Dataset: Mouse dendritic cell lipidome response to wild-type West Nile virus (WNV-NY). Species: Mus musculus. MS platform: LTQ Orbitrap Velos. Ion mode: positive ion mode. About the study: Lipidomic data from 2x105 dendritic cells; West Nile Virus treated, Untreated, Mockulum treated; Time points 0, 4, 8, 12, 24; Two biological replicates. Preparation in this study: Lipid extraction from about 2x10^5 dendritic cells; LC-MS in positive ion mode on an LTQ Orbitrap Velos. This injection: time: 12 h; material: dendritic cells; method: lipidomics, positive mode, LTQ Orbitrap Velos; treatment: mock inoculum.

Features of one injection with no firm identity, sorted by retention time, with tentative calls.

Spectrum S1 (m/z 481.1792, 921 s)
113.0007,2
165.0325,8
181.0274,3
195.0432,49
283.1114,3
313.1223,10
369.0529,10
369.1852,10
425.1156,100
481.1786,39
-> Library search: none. Tentative formulas, best first: C20H35O9P2+, score 0.44; C25H31NaO6P+, score 0.21. Losses from the precursor: C4H8 to 425.1156.

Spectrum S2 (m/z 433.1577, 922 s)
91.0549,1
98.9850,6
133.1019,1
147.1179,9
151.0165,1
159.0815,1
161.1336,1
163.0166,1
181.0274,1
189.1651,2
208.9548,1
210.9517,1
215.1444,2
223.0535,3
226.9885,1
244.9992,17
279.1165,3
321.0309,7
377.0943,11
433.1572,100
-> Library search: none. Tentative formulas, best first: C19H31O7P2+, score 0.46; C24H27NaO4P+, score 0.15. Losses from the precursor: C4H8 to 377.0943. By mass alone: 161.1336 C12H17+, 147.1179 C11H15+.

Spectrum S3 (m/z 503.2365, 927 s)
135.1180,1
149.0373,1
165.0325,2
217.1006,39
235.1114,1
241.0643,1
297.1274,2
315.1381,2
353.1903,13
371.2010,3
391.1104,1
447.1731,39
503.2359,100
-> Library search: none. Tentative formulas, best first: C24H41O7P2+, score 0.83. Top candidate: [M+H]+ of C24H40O7P2. If C24H41O7P2+: main product ions: 447.1731 C20H33O7P2+, 353.1903 C19H30O4P+, 297.1274 C15H22O4P+, 217.1006 C10H18O3P+, 165.0325 C5H10O4P+. Losses from the precursor: C4H8 to 447.1731.

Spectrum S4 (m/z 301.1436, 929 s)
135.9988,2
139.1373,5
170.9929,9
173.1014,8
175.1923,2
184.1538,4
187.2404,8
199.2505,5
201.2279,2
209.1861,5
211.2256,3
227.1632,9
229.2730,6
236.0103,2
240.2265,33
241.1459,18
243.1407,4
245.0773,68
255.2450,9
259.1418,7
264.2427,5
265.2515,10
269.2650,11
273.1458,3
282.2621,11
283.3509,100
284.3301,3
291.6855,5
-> Best ion formula, uncertain: C16H22NaO4+.

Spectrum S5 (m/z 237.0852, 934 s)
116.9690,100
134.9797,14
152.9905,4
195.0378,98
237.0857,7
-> Likely calcium adduct ion: CaC8H21O3S+. Confidence 0.93.

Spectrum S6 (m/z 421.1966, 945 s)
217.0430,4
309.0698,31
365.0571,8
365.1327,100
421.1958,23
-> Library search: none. Tentative formulas, best first: C27H30ClO2+, score 0.20; C26H30O3P+, score 0.10. Losses from the precursor: C4H8 to 365.1327.

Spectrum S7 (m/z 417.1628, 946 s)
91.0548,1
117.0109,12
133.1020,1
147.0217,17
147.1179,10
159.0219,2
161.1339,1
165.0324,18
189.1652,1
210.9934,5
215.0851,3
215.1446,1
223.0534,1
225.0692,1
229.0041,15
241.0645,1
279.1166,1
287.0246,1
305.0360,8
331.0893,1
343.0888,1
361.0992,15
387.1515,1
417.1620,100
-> Best ion formula, uncertain: C19H31O6P2+. Confidence 0.81.
Fragment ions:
- 147.0217 C5H8O3P+
- 147.1179 C11H15+
- 159.0219 C6H8O3P+
- 161.1339 C12H17+
- 189.1652 C14H21+
- 210.9934 C5H9O5P2+
- 215.0851 C10H16O3P+
- 215.1446 C15H19O+
- 223.0534 C11H12O3P+
- 225.0692 C11H14O3P+
- 229.0041 C5H11O6P2+
- 279.1166 C15H20O3P+
- 305.0360 C11H15O6P2+
- 331.0893 C14H21O5P2+ (C5H10O lost)
- 361.0992 C15H23O6P2+ (C4H8 lost)
- 387.1515 C18H29O5P2+ (CH2O lost)
- 417.1620 C19H31O6P2+ precursor

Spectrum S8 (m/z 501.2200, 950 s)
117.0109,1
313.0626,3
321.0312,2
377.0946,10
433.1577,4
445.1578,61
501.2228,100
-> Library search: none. Tentative formulas, best first: C24H39O7P2+, score 0.19. Losses from the precursor: C4H8 to 445.1578.

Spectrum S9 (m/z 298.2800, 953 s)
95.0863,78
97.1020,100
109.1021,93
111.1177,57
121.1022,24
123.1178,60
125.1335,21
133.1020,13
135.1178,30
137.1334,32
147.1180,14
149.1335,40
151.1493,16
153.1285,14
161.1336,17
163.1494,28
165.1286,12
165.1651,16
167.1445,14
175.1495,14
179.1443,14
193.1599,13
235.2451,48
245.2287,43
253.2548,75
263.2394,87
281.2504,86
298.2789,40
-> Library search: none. No formula scored well. By mass alone: 97.1020 C7H13+, 95.0863 C7H11+.

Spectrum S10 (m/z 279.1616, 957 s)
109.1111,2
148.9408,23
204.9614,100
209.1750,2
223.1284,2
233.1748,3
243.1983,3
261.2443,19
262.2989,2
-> Ion formula C16H23O4+; adduct and structure open. A better scan would help confirm this. Much of the strong signal is not assigned to this ion.

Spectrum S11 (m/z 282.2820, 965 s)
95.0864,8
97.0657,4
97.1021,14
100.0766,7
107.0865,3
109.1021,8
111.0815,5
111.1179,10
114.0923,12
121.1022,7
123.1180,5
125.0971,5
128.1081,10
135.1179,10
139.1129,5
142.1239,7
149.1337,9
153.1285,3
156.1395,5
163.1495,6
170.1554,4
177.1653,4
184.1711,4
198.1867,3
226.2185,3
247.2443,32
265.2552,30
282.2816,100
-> A weak lead: FA 18:1 amide, C18H35NO, [M+H]+. Confidence 0.53.
Fragment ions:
- 95.0864 C7H11+
- 97.0657 C6H9O+
- 97.1021 C7H13+
- 100.0766 C5H10NO+
- 107.0865 C8H11+
- 109.1021 C8H13+
- 111.0815 C7H11O+
- 111.1179 C8H15+
- 114.0923 C6H12NO+
- 121.1022 C9H13+
- 123.1180 C9H15+
- 125.0971 C8H13O+
- 128.1081 C7H14NO+
- 135.1179 C10H15+
- 139.1129 C9H15O+
- 142.1239 C8H16NO+
- 149.1337 C11H17+
- 153.1285 C10H17O+
- 156.1395 C9H18NO+
- 170.1554 C10H20NO+
- 184.1711 C11H22NO+ (C7H14 lost)
- 198.1867 C12H24NO+ (C6H12 lost)
- 226.2185 C14H28NO+ (C4H8 lost)
- 247.2443 C18H31+ (H2O + NH3 lost)
- 265.2552 C18H33O+ (NH3 lost)
- 282.2816 C18H36NO+ precursor

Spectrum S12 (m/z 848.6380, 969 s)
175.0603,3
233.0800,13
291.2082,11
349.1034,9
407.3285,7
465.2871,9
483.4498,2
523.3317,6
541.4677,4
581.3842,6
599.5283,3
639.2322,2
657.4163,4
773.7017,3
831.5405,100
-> Ion formula C42H90NO15+; adduct and structure open. A better scan would help confirm this. Much of the strong signal is not assigned to this ion.

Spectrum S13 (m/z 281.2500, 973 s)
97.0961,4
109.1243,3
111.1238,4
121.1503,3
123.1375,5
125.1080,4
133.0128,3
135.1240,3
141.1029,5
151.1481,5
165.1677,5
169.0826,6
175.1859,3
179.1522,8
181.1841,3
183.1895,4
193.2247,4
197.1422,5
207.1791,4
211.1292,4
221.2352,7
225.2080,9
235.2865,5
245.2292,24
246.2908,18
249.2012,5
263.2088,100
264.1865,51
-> Best ion formula, uncertain: C18H33O2+. Much of the strong signal is not assigned to this ion.

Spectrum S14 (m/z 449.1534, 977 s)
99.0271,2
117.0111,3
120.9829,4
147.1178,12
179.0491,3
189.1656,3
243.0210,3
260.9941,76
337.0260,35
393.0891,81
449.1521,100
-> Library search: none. No formula scored well. Losses from the precursor: C4H8 to 393.0891. By mass alone: 147.1178 C11H15+.

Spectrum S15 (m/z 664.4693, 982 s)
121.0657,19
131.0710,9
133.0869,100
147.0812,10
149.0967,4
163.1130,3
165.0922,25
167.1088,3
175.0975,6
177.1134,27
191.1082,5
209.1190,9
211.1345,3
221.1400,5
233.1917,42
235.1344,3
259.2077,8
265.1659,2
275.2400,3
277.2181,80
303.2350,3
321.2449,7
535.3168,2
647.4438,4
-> Tentatively Oxtoxynol-10, CC(C)(C)CC(C)(C)c1ccc(OCCOCCOCCOCCOCCOCCOCCOCCOCCOCCO)cc1 or a related isomer (C34H62O11, [M+NH4]+). Likely class: Benzene and substituted derivatives. Confidence 0.51.
Structure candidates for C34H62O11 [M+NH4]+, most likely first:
- Oxtoxynol-10, CC(C)(C)CC(C)(C)c1ccc(OCCOCCOCCOCCOCCOCCOCCOCCOCCOCCO)cc1, p=0.33
- CCCCCCCCc1ccc(OCCOCCOCCOCCOCCOCCOCCOCCOCCOCCO)cc1, p=0.09
- CCCCCC(C)(C)c1ccc(OCCOCCOCCOCCOCCOCCOCCOCCOCCOCCO)cc1, p=0.03
- something else, p=0.55
Fragment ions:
- 121.0657 C8H9O+
- 131.0710 C6H11O3+
- 133.0869 C6H13O3+
- 147.0812 C10H11O+
- 149.0967 C10H13O+
- 165.0922 C10H13O2+
- 175.0975 C8H15O4+
- 177.1134 C8H17O4+
- 191.1082 C12H15O2+
- 209.1190 C12H17O3+
- 221.1400 C10H21O5+
- 233.1917 C16H25O+
- 259.2077 C18H27O+
- 277.2181 C18H29O2+
- 321.2449 C20H33O3+
- 647.4438 C34H63O11+ (NH3 lost)

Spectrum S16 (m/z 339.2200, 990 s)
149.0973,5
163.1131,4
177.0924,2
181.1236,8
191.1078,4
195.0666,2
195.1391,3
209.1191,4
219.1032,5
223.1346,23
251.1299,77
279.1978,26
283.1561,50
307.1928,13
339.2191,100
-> C19H31O5+; most likely C19H30O5 as [M+H]+. No structure assigned. Confidence 0.84.
Fragment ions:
- 149.0973 C10H13O+
- 163.1131 C11H15O+
- 181.1236 C11H17O2+
- 191.1078 C12H15O2+
- 195.1391 C12H19O2+
- 209.1191 C12H17O3+
- 223.1346 C13H19O3+
- 251.1299 C14H19O4+ (C5H12O lost)
- 279.1978 C17H27O3+ (C2H4O2 lost)
- 283.1561 C15H23O5+ (C4H8 lost)
- 307.1928 C18H27O4+ (CH4O lost)
- 339.2191 C19H31O5+ precursor

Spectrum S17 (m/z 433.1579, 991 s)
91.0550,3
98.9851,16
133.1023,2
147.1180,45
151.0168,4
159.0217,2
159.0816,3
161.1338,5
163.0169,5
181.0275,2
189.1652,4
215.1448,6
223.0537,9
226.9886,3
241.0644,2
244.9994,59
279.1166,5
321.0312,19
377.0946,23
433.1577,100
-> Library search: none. Tentative formulas, best first: C19H31O7P2+, score 0.27. Losses from the precursor: C4H8 to 377.0946. By mass alone: 161.1338 C12H17+, 147.1180 C11H15+.

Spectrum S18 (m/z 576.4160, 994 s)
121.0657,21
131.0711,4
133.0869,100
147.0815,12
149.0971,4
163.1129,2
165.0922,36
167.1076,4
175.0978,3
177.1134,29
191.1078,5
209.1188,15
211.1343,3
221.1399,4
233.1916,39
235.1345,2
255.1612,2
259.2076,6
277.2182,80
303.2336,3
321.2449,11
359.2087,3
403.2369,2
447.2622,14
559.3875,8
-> Tentatively Anapoe-X-114, CC(C)(C)CC(C)(C)c1ccc(OCCOCCOCCOCCOCCOCCOCCOCCO)cc1 (C30H54O9, [M+NH4]+). Likely class: Benzene and substituted derivatives. Confidence 0.61.
Structure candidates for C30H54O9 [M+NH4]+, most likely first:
- Anapoe-X-114, CC(C)(C)CC(C)(C)c1ccc(OCCOCCOCCOCCOCCOCCOCCOCCO)cc1, p=0.61
- something else, p=0.39
Fragment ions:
- 121.0657 C8H9O+
- 131.0711 C6H11O3+
- 133.0869 C6H13O3+
- 147.0815 C10H11O+
- 149.0971 C10H13O+
- 165.0922 C10H13O2+
- 177.1134 C8H17O4+
- 191.1078 C12H15O2+
- 209.1188 C12H17O3+
- 221.1399 C10H21O5+
- 233.1916 C16H25O+
- 259.2076 C18H27O+
- 277.2182 C18H29O2+
- 447.2622 C22H39O9+
- 559.3875 C30H55O9+ (NH3 lost)

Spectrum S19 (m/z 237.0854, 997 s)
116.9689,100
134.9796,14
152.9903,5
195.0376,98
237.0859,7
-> Likely calcium adduct ion: CaC8H21O3S+. Confidence 0.93.
